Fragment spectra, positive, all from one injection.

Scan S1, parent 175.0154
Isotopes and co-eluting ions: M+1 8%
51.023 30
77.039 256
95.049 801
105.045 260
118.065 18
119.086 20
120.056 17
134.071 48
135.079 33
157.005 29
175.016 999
Neutral losses: HPO3 to 95.049, H3PO4 to 77.039. Likely Phenylphosphoric acid, O=P(O)(O)Oc1ccccc1 (C6H7O4P, [M+H]+). Confidence 0.86. tR 50 s. CE 35.
Chance of each structure for C6H7O4P [M+H]+: Phenylphosphoric acid, O=P(O)(O)Oc1ccccc1 86% | O=[PH](O)OOc1ccccc1 (in silico) 3% | not listed 11%

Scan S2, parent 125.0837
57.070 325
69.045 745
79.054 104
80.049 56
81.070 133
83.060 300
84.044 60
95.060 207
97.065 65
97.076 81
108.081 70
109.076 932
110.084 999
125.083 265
Fragments with one fitting formula: 95.060 C5H7N2+, 83.060 C4H7N2+, 81.070 C6H9+, 69.045 C3H5N2+, 57.070 C4H9+. No formula scored well. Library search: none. The spectrum may be mixed. tR 2 s. CE 35.

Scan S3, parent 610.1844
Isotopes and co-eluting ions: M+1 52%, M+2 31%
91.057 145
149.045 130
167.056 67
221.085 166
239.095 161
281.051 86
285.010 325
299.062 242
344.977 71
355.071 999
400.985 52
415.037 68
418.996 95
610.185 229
Likely siloxane background ion. Confidence 0.95. tR 50 s. CE 35.

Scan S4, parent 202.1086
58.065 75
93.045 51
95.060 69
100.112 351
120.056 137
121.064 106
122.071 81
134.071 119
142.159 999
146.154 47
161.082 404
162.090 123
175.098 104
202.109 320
Ion formula C10H12N5+; adduct and structure open. A better scan would help confirm this. The spectrum may be mixed. tR 5 s. CE 35.

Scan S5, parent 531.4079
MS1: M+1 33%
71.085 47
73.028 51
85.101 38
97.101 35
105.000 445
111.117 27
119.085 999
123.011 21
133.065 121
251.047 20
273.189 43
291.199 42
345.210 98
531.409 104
[M+H]+ of C30H58O5S; a weak lead is Didodecyl 3,3'-sulphinylbispropionate, CCCCCCCCCCCCOC(=O)CC[S+]([O-])CCC(=O)OCCCCCCCCCCCC or something close to it. Confidence 0.54. tR 51 s. CE 35.
Chance of each structure for C30H58O5S [M+H]+: Didodecyl 3,3'-sulphinylbispropionate, CCCCCCCCCCCCOC(=O)CC[S+]([O-])CCC(=O)OCCCCCCCCCCCC 54% | not listed 46%

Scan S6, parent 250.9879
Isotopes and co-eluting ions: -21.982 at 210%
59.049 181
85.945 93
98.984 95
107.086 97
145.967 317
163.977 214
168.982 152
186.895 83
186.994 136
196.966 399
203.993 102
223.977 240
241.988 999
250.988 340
Likely inorganic or metal-containing ion. Confidence 0.80. tR 5 s. CE 35.

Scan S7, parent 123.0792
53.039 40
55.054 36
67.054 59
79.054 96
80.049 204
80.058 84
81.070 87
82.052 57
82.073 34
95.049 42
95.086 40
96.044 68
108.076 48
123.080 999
Neutral losses: C2H2O to 81.070. Tentative composition C8H11O+. The spectrum may be mixed. tR 46 s. CE 35.

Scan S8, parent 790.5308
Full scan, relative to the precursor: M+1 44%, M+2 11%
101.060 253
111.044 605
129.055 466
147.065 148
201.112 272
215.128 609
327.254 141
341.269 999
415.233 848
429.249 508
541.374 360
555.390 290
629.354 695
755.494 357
Neutral losses: H2O + NH3 to 755.494. Fragments with one fitting formula: 147.065 C6H11O4+, 129.055 C6H9O3+, 111.044 C6H7O2+, 101.060 C5H9O2+. No formula scored well. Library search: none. tR 51 s. CE 35.

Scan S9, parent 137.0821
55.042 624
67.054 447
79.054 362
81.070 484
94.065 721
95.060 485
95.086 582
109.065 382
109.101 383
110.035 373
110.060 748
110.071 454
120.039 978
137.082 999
Neutral losses: HCN to 110.071. Ion formula C6H9N4+; adduct and structure open. The spectrum may be mixed. tR 36 s. CE 35.

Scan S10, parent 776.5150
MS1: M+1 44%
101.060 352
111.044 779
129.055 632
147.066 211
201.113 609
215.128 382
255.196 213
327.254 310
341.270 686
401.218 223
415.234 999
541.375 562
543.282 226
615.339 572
Ion C40H74NO13+, likely [M+NH4]+ of C40H70O13; structure open. Confidence 0.84. tR 51 s. CE 35.

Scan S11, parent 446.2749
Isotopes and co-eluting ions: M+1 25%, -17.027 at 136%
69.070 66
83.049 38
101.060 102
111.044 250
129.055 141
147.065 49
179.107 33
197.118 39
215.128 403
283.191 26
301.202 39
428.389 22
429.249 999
Neutral losses: NH3 to 429.249. [M+NH4]+ of C22H36O8; a weak lead is CC1(C)COC(=O)CCCCC(=O)OCC(C)(C)COC(=O)CCCCC(=O)OC1 or something close to it. Confidence 0.51. tR 53 s. CE 35.
Chance of each structure for C22H36O8 [M+NH4]+: CC1(C)COC(=O)CCCCC(=O)OCC(C)(C)COC(=O)CCCCC(=O)OC1 39% | not listed 61%

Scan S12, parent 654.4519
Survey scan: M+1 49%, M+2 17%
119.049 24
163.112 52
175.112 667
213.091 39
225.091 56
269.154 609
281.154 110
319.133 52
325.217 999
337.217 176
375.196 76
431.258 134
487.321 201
[M+NH4]+ of C43H56O4; a weak lead is CC(C)(C)c1ccc(O)c(Cc2cc(C(C)(C)C)cc(Cc3cc(C(C)(C)C)cc(Cc4cc(C(C)(C)C)ccc4O)c3O)c2O)c1 or something close to it. Likely class: Benzene and substituted derivatives. Confidence 0.50. tR 47 s. CE 35.
Chance of each structure for C43H56O4 [M+NH4]+: CC(C)(C)c1ccc(O)c(Cc2cc(C(C)(C)C)cc(Cc3cc(C(C)(C)C)cc(Cc4cc(C(C)(C)C)ccc4O)c3O)c2O)c1 15% | CC(C)(C)c1cc(Cc2ccc(O)c(C(C)(C)C)c2)c(O)c(Cc2cc(C(C)(C)C)cc(Cc3ccc(O)c(C(C)(C)C)c3)c2O)c1 6% | CC(C)(C)c1cc(C(c2ccc(O)c(C(C)(C)C)c2)C(C)(c2ccc(O)c(C(C)(C)C)c2)c2ccc(O)c(C(C)(C)C)c2)ccc1O 4% | not listed 75%

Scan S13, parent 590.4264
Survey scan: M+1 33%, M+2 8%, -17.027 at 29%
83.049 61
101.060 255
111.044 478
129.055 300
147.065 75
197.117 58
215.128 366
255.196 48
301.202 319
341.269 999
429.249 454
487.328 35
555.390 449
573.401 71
Neutral losses: H2O + NH3 to 555.390. Tentative composition C31H60NO9+. Another ion of the same compound would help confirm this. Confidence 0.77. tR 51 s. CE 35.

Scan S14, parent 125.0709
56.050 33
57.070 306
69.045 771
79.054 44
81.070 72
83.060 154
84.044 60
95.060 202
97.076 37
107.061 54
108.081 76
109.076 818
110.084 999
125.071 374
Ion C6H9N2O+, likely [M+H]+ of C6H8N2O; structure open. The spectrum may be mixed. tR 22 s. CE 35.

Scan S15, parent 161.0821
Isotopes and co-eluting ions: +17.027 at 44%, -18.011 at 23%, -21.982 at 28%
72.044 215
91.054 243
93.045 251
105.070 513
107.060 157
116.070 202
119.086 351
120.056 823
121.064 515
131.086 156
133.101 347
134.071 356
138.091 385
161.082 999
Neutral losses: HCN to 134.071. Ion formula C8H9N4+; adduct and structure open. A better scan would help confirm this. Confidence 0.98. tR 27 s. CE 35.

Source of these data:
Sample origin: Homo sapiens
Mass spectrometer: Thermo Orbitrap Fusion Lumos Tribrid
Sample metadata: method: HILIC positive mode; clinical group: leukemia; material: pre-infusion CD19 CAR-T cells; sample source: CAR-T cells; outcome: Long term responders
Title: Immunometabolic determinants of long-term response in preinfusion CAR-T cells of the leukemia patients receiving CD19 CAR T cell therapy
